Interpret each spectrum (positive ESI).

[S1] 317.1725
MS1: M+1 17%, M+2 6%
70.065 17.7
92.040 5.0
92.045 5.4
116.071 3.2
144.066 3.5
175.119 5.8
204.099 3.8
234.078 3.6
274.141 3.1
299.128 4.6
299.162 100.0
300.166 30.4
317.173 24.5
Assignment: Neutral losses: H2O to 299.162. Low-mass fragments fit 70.065 C4H8N+. Formula: undetermined. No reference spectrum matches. Retention 1627 s. Energy setting: 53.

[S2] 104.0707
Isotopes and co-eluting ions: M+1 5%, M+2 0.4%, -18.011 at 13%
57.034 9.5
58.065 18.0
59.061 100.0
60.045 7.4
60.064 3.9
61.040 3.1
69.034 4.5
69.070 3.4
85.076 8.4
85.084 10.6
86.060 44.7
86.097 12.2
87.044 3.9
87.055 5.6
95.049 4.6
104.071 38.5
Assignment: Best ion formula, uncertain: C4H10NO2+. The call may need more than this one scan. Much of the strong signal is not assigned to this ion. Retention 1628 s. Energy setting: 53.

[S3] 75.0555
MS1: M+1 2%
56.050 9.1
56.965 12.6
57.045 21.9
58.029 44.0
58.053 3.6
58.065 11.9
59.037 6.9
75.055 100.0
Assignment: Ion C2H7N2O+, likely [M+H]+ of C2H6N2O; structure open. Retention 1628 s. Energy setting: 53.
Peaks: 57.045 C2H5N2+ loss of H2O; 58.029 C2H4NO+ loss of NH3; 75.055 precursor
Structure candidates for C2H6N2O [M+H]+, most likely first: N'-hydroxyethanimidamide, CC(N)=NO 5%; Acethydrazide, CC(=O)NN 4%; Glycinamide, NCC(N)=O 4%; other 87%

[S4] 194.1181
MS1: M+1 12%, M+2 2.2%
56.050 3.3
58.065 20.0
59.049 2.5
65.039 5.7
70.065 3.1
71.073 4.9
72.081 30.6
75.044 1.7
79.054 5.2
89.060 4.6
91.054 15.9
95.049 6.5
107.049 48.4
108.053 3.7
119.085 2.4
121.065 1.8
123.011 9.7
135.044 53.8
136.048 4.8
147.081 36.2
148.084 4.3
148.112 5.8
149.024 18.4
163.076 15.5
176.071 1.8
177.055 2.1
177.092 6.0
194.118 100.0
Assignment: Ion C11H16NO2+, likely [M+H]+ of C11H15NO2; structure open. Retention 1629 s. Energy setting: 53.
Peaks: 56.050 C3H6N+; 58.065 C3H8N+; 59.049 C3H7O+; 65.039 C5H5+; 70.065 C4H8N+; 72.081 C4H10N+; 79.054 C6H7+; 91.054 C7H7+; 95.049 C6H7O+ loss of C5H9NO; 107.049 C7H7O+ loss of C4H9NO; 119.085 C9H11+ loss of C2H5NO2; 135.044 C8H7O2+ loss of C3H9N; 147.081 C10H11O+ loss of CH5NO; 148.112 C10H14N+ loss of CH2O2; 163.076 C10H11O2+ loss of CH5N; 177.092 C11H13O2+ loss of NH3; 194.118 precursor
Structure candidates for C11H15NO2 [M+H]+, most likely first: 3,4-Methylenedioxy-N-methylamphetamine (MDMA), CNC(C)Cc1ccc2c(c1)OCO2 17%; 1,3-Benzodioxolylbutanamine, CCC(N)Cc1ccc2c(c1)OCO2 7%; 1-(3H-1,2-benzodioxol-5-yl)-N-methylpropan-2-amine, CNC(C)Cc1ccc2c(c1)COO2 4%; other 72%

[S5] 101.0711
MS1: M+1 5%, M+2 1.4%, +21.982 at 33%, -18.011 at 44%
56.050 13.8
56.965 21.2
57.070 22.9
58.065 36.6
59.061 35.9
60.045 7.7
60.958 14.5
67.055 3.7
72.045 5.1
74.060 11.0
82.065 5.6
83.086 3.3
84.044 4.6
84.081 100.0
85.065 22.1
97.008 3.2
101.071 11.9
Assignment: Best ion formula, uncertain: C4H9N2O+. Retention 1629 s. Energy setting: 53.

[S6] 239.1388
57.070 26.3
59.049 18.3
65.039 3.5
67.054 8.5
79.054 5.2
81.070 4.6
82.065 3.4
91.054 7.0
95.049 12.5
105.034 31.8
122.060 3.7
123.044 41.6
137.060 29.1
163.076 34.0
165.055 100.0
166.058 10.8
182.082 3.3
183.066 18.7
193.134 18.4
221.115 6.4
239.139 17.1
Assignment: Candidate ion formulas, none certain: C12H19N2O3+ 0.62. If right, neutral C12H18N2O3, [M+H]+. Under C12H19N2O3+: fragments: 193.134 C11H17N2O+, 165.055 C9H9O3+, 163.076 C10H11O2+, 137.060 C8H9O2+, 123.044 C7H7O2+, 105.034 C7H5O+, 95.049 C6H7O+, 91.054 C7H7+, 81.070 C6H9+, 79.054 C6H7+, 67.054 C5H7+, 59.049 C3H7O+, 57.070 C4H9+. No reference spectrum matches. The spectrum may be mixed. Retention 1629 s. Energy setting: 53.

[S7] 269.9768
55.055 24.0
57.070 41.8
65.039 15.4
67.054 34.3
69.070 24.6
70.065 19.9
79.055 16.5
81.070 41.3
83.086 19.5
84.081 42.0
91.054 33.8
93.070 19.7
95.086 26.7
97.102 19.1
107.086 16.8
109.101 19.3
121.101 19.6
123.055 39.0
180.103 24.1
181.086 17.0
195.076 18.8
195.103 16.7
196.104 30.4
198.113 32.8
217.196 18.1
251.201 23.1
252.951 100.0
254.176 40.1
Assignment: Neutral losses: NH3 to 252.951. Low-mass fragments fit 69.070 C5H9+, 67.054 C5H7+, 65.039 C5H5+, 57.070 C4H9+, 55.055 C4H7+. Formula: undetermined. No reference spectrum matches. Retention 1630 s. Energy setting: 53.

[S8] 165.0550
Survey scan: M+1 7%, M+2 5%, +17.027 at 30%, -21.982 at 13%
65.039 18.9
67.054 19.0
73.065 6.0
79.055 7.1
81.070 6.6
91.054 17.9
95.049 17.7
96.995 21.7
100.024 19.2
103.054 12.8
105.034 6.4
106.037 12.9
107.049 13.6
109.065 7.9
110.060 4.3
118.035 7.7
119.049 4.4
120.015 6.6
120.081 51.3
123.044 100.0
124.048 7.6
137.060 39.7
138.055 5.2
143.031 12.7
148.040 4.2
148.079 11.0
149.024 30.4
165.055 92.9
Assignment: Neutral losses: CO to 137.060, C2H2O to 123.044, C2H2O3 to 91.054. Low-mass fragments fit 137.060 C8H9O2+, 123.044 C7H7O2+, 109.065 C7H9O+, 107.049 C7H7O+, 103.054 C8H7+, 95.049 C6H7O+, 91.054 C7H7+, 79.055 C6H7+, 67.054 C5H7+, 65.039 C5H5+. Formula: undetermined. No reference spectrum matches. Retention 1631 s. Energy setting: 53.

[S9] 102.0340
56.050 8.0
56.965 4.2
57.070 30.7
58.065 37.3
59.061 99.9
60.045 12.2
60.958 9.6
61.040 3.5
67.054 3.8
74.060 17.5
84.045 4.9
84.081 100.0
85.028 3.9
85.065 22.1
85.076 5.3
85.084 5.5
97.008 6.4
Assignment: Formula: undetermined. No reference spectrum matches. The spectrum may be mixed. Retention 1631 s. Energy setting: 53.

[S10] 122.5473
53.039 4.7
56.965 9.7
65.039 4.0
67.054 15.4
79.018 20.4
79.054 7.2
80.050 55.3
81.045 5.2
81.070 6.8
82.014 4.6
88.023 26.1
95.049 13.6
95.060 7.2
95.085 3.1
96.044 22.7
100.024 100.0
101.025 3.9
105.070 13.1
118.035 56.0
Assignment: Formula: undetermined. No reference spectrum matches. The spectrum may be mixed. Retention 1632 s. Energy setting: 53.

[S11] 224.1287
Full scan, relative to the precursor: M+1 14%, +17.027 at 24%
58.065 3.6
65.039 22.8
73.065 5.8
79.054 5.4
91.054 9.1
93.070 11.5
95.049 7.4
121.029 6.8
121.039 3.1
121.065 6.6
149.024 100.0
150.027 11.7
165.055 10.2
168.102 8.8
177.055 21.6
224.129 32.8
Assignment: Best ion formula, uncertain: C12H18NO3+. The call may need more than this one scan. Much of the strong signal is not assigned to this ion. Retention 1632 s. Energy setting: 53.

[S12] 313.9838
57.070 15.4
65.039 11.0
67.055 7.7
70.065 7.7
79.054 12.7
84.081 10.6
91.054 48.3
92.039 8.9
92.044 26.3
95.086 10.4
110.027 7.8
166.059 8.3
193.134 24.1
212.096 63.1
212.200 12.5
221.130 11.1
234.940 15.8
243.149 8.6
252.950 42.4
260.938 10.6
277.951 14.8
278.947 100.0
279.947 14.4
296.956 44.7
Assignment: Neutral losses: NH3 to 296.956, H2O + NH3 to 278.947. Low-mass fragments fit 95.086 C7H11+, 91.054 C7H7+, 84.081 C5H10N+, 79.054 C6H7+, 70.065 C4H8N+, 67.055 C5H7+, 65.039 C5H5+, 57.070 C4H9+. Formula: undetermined. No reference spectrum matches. Retention 1633 s. Energy setting: 53.

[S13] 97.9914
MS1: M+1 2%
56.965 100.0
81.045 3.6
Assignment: Reads as inorganic or metal-containing ion. Retention 1634 s. Energy setting: 53.

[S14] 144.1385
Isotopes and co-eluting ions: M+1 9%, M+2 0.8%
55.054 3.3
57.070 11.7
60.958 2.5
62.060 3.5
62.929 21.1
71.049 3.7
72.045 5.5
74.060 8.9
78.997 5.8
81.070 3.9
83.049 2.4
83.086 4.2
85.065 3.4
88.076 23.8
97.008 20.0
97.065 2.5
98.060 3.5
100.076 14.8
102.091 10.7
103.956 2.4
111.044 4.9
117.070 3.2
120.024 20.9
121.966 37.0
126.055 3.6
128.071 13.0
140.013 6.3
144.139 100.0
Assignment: Ion C8H18NO+, likely [M+H]+ of C8H17NO; structure open. Retention 1635 s. Energy setting: 53.

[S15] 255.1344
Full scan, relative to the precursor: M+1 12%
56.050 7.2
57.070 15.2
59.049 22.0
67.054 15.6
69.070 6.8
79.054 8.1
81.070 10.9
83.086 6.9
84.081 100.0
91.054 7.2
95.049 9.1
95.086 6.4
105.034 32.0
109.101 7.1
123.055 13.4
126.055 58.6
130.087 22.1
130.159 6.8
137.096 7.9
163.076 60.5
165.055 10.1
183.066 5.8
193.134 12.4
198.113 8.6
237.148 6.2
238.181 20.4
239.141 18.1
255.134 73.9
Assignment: Best ion formula, uncertain: C12H19N2O4+. Class: Carboxylic acids and derivatives. Retention 1636 s. Energy setting: 53.
Peaks: 56.050 C3H6N+; 57.070 C4H9+; 59.049 C3H7O+; 67.054 C5H7+; 69.070 C5H9+; 79.054 C6H7+; 81.070 C6H9+; 83.086 C6H11+; 84.081 C5H10N+; 91.054 C7H7+; 95.049 C6H7O+; 95.086 C7H11+; 105.034 C7H5O+; 109.101 C8H13+; 123.055 C6H7N2O+; 126.055 C6H8NO2+; 130.087 C6H12NO2+; 137.096 C9H13O+; 163.076 C10H11O2+ loss of C2H8N2O2; 165.055 C9H9O3+ loss of C3H10N2O; 183.066 C9H11O4+ loss of C3H8N2; 193.134 C11H17N2O+ loss of CH2O3; 198.113 C10H16NO3+ loss of C2H3NO; 255.134 precursor

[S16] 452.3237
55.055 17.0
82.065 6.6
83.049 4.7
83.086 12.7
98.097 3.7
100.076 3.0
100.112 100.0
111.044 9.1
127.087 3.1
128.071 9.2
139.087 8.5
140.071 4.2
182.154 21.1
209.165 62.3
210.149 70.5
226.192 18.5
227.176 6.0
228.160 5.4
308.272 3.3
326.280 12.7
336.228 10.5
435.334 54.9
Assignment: Low-mass fragments fit 139.087 C7H11N2O+, 128.071 C6H10NO2+, 111.044 C6H7O2+, 100.112 C6H14N+, 83.086 C6H11+, 82.065 C5H8N+, 55.055 C4H7+. Candidate ion formulas, none certain: C23H42N5O4+ 0.39. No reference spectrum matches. Retention 1637 s. Energy setting: 53.

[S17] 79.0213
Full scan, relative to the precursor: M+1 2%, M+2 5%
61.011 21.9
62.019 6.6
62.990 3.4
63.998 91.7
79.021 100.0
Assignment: Best structure, with high confidence: Dimethyl sulfoxide, C[S+](C)[O-] (C2H6OS, [M+H]+). Retention 1638 s. Energy setting: 53.
Peaks: 61.011 C2H5S+ loss of H2O; 79.021 precursor
Structure candidates for C2H6OS [M+H]+, most likely first: Dimethyl sulfoxide, C[S+](C)[O-] 90%; other 10%

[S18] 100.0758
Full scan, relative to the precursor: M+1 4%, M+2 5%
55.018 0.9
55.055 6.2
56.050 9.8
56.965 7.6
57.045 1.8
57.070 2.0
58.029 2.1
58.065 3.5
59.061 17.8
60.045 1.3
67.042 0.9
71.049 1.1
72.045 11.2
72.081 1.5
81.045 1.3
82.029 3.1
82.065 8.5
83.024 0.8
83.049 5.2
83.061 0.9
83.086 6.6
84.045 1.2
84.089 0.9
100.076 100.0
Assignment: The ion is C5H10NO+. Possibly formed in the source. Retention 1638 s. Energy setting: 53.
Peaks: 55.018 C3H3O+ loss of C2H7N; 55.055 C4H7+ loss of CH3NO; 56.050 C3H6N+ loss of C2H4O; 57.070 C4H9+ loss of HNCO; 58.029 C2H4NO+ loss of C3H6; 58.065 C3H8N+ loss of C2H2O; 60.045 C2H6NO+ loss of C3H4; 71.049 C4H7O+ loss of CH3N; 72.045 C3H6NO+ loss of C2H4; 72.081 C4H10N+ loss of CO; 82.065 C5H8N+ loss of H2O; 83.049 C5H7O+ loss of NH3; 84.045 C4H6NO+ loss of CH4; 100.076 precursor

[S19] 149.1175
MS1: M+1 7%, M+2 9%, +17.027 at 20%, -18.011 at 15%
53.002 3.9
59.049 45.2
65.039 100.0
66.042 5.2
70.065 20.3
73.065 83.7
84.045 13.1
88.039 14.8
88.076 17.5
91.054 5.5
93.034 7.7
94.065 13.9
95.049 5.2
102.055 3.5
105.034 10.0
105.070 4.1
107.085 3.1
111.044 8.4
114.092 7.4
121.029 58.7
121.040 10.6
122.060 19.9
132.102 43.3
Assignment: Low-mass fragments fit 88.076 C4H10NO+, 73.065 C4H9O+, 70.065 C4H8N+, 59.049 C3H7O+. Formula: undetermined. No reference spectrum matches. Retention 1638 s. Energy setting: 53.

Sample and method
Study organism: Mus musculus
Mass spectrometer: Thermo Q Exactive Orbitrap
Study design: Germ-free NOD mice were colonized with stool microbiota from human trial participants who did or did not respond to short-chain fatty acid biotherapy. Stool metabolomes of the pups were compared between mice receiving responder and non-responder microbiota.
Sample metadata: chromatography: HILIC; Merck SeQuant ZIC-pHILIC (150 x 2.1mm,5um); material: Feces
Title: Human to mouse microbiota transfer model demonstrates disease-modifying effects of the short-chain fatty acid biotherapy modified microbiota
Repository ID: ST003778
